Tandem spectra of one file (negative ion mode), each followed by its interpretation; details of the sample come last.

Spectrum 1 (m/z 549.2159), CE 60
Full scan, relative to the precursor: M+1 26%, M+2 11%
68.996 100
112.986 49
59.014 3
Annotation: Best ion formula, uncertain: C22H38NaO14-. Another ion of the same compound would help confirm this. Retention 420 s.
Peaks:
  68.996 CH2NaO2-
  112.986 C2H2NaO4-

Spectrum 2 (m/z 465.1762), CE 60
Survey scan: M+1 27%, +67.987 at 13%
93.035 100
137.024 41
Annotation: C23H29O10-; most likely C23H30O10 as [M-H]-. No structure assigned. Retention 413 s.
Peaks:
  93.035 C6H5O-
  137.024 C7H5O3-

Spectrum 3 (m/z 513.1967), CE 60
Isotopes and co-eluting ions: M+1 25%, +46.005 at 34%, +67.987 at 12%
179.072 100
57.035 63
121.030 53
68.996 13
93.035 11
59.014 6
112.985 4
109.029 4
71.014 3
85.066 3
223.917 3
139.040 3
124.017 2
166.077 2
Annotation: Best ion formula, uncertain: C22H34NaO12-. Another ion of the same compound would help confirm this. Retention 425 s.
Peaks:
  57.035 C3H5O-
  59.014 C2H3O2-
  68.996 CH2NaO2-
  93.035 C6H5O-
  112.985 C2H2NaO4-
  121.030 C7H5O2-
  179.072 C10H11O3-

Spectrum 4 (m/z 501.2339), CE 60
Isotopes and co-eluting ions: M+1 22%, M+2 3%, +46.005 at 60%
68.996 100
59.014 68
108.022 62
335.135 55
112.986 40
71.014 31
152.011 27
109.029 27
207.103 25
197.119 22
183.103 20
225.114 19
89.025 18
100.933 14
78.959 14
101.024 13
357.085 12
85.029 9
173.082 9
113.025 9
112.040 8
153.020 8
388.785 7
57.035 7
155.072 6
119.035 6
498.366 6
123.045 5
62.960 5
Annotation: Best ion formula, uncertain: C24H37O11-. Another ion of the same compound would help confirm this. Retention 376 s.
Peaks:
  57.035 C3H5O-
  59.014 C2H3O2-
  71.014 C3H3O2-
  85.029 C4H5O2-
  89.025 C3H5O3-
  101.024 C4H5O3-
  108.022 C6H4O2-•
  109.029 C6H5O2-
  113.025 C5H5O3-
  119.035 C4H7O4-
  123.045 C7H7O2-
  152.011 C7H4O4-•
  153.020 C7H5O4-
  155.072 C8H11O3-
  173.082 C8H13O4-
  183.103 C10H15O3-
  197.119 C11H17O3-
  207.103 C12H15O3-
  225.114 C12H17O4-
  335.135 C14H23O9- loss of C10H14O2

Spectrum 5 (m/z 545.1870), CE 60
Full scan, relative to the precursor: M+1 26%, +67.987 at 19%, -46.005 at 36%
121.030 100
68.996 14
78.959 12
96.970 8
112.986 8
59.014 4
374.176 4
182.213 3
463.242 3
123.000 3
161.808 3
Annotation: Best ion formula, uncertain: C24H33O14-. Retention 398 s.
Peaks:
  59.014 C2H3O2-
  121.030 C7H5O2-

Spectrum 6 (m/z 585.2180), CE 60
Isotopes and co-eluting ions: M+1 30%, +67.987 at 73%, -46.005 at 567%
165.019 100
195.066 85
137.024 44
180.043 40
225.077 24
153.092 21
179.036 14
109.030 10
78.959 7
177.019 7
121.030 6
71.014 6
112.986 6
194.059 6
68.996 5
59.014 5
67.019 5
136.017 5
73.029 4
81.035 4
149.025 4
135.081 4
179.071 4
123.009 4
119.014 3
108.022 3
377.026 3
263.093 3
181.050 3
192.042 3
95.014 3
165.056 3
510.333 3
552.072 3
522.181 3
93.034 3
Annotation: Best ion formula, uncertain: C27H37O14-. Retention 375 s.
Peaks:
  59.014 C2H3O2-
  67.019 C4H3O-
  71.014 C3H3O2-
  73.029 C3H5O2-
  81.035 C5H5O-
  109.030 C6H5O2-
  121.030 C7H5O2-
  135.081 C9H11O-
  137.024 C7H5O3-
  149.025 C8H5O3-
  153.092 C9H13O2-
  165.019 C8H5O4-
  177.019 C9H5O4-
  179.036 C9H7O4-
  180.043 C9H8O4-•
  195.066 C10H11O4-
  225.077 C11H13O5-

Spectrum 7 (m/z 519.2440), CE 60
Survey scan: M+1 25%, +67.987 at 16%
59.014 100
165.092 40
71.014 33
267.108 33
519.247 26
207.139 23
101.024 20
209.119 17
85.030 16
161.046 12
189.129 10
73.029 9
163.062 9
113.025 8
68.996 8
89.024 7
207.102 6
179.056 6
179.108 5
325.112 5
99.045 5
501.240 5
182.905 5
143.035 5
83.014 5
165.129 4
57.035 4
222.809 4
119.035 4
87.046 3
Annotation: Best ion formula, uncertain: C24H39O12-. This spectrum alone may not be enough to confirm it. Retention 422 s.
Peaks:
  57.035 C3H5O-
  59.014 C2H3O2-
  71.014 C3H3O2-
  73.029 C3H5O2-
  83.014 C4H3O2-
  85.030 C4H5O2-
  89.024 C3H5O3-
  99.045 C5H7O2-
  101.024 C4H5O3-
  113.025 C5H5O3-
  143.035 C6H7O4-
  161.046 C6H9O5-
  163.062 C6H11O5-
  165.092 C10H13O2-
  165.129 C11H17O-
  179.056 C6H11O6-
  179.108 C11H15O2-
  189.129 C13H17O-
  207.102 C12H15O3-
  207.139 C13H19O2-
  209.119 C12H17O3-
  267.108 C10H19O8-
  519.247 C24H39O12- (precursor)

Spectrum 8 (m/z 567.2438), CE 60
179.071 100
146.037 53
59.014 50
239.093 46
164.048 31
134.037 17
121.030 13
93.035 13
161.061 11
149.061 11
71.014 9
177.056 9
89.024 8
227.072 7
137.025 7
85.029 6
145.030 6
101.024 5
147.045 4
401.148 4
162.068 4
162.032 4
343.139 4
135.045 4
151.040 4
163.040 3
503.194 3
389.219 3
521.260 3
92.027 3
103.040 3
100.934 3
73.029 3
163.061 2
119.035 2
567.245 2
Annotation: Best ion formula, uncertain: C28H39O12-. The spectrum may be mixed. Retention 422 s.
Peaks:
  59.014 C2H3O2-
  71.014 C3H3O2-
  85.029 C4H5O2-
  89.024 C3H5O3-
  93.035 C6H5O-
  101.024 C4H5O3-
  121.030 C7H5O2-
  134.037 C8H6O2-•
  137.025 C7H5O3-
  145.030 C9H5O2-
  146.037 C9H6O2-•
  147.045 C9H7O2-
  149.061 C9H9O2-
  161.061 C10H9O2-
  164.048 C9H8O3-•
  177.056 C10H9O3-
  179.071 C10H11O3-
  227.072 C14H11O3-
  239.093 C12H15O5-
  567.245 C28H39O12- (precursor)

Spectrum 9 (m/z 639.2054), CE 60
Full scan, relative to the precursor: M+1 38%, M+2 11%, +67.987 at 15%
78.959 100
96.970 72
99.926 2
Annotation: Candidate ion formulas, none certain: C26H40O16P- 0.78. The first would be C26H41O16P as [M-H]-. If C26H40O16P-: peaks explained: 96.970 H2O4P-, 78.959 O3P-. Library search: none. Retention 387 s.

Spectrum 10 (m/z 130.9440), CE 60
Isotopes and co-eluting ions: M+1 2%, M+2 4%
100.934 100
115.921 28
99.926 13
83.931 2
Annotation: Reads as inorganic or metal-containing ion. Retention 415 s.

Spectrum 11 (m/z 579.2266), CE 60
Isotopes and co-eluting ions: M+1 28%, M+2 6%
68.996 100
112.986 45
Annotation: Best ion formula, uncertain: C23H40NaO15-. Another ion of the same compound would help confirm this. Retention 408 s.
Peaks:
  68.996 CH2NaO2-
  112.986 C2H2NaO4-

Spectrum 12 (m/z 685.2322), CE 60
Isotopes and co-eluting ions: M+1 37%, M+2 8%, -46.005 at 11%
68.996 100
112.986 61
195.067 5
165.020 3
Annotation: Best ion formula, uncertain: C29H42NaO17-. Another ion of the same compound would help confirm this. Retention 381 s.
Peaks:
  68.996 CH2NaO2-
  112.986 C2H2NaO4-
  195.067 C10H11O4-

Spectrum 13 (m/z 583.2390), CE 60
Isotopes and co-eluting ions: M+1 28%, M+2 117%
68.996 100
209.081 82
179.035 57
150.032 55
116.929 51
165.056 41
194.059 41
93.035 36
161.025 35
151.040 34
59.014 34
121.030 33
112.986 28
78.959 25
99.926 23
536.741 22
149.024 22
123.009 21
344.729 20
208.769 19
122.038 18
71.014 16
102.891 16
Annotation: Low-mass fragments fit 93.035 C6H5O-, 71.014 C3H3O2-, 59.014 C2H3O2-. No confident formula. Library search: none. Retention 412 s.

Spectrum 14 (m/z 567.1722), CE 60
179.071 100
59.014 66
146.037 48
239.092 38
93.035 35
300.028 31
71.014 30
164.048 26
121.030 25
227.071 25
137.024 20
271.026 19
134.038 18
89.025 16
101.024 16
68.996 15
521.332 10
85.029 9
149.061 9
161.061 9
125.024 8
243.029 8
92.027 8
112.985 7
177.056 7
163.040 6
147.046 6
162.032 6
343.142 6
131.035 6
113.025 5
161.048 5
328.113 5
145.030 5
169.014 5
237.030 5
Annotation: Best ion formula, uncertain: C26H31O14-. The spectrum may be mixed. Retention 425 s.
Peaks:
  59.014 C2H3O2-
  71.014 C3H3O2-
  85.029 C4H5O2-
  89.025 C3H5O3-
  93.035 C6H5O-
  101.024 C4H5O3-
  113.025 C5H5O3-
  121.030 C7H5O2-
  125.024 C6H5O3-
  131.035 C5H7O4-
  134.038 C8H6O2-•
  137.024 C7H5O3-
  145.030 C9H5O2-
  146.037 C9H6O2-•
  147.046 C9H7O2-
  149.061 C9H9O2-
  161.061 C10H9O2-
  163.040 C9H7O3-
  164.048 C9H8O3-•
  169.014 C7H5O5-
  177.056 C10H9O3-
  179.071 C10H11O3-
  227.071 C14H11O3-
  239.092 C12H15O5-
  300.028 C15H8O7-•

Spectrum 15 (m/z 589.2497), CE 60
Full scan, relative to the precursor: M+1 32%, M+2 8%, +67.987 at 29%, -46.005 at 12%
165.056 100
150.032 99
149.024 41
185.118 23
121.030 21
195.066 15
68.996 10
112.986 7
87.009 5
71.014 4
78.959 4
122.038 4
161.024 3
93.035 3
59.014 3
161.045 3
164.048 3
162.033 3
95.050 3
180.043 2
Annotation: Best ion formula, uncertain: C27H41O14-. Retention 403 s.
Peaks:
  71.014 C3H3O2-
  87.009 C3H3O3-
  121.030 C7H5O2-
  149.024 C8H5O3-
  150.032 C8H6O3-•
  165.056 C9H9O3-
  185.118 C10H17O3-
  195.066 C10H11O4-

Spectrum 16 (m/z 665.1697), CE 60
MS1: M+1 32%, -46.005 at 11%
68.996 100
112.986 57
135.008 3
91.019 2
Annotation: Best ion formula, uncertain: C28H34NaO17-. Another ion of the same compound would help confirm this. Retention 377 s.
Peaks:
  68.996 CH2NaO2-
  112.986 C2H2NaO4-

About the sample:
Organism or sample type: Quercus ilex
MS platform: Thermo Q Exactive Orbitrap
Run details: method: negative mode; treatment: control (watered, not inoculated); material: leaf; time: day 12; chromatography: Reversed phase; ACQUITY UPLC BEH C18 (100 x 2.1mm,1.7um)
Dataset: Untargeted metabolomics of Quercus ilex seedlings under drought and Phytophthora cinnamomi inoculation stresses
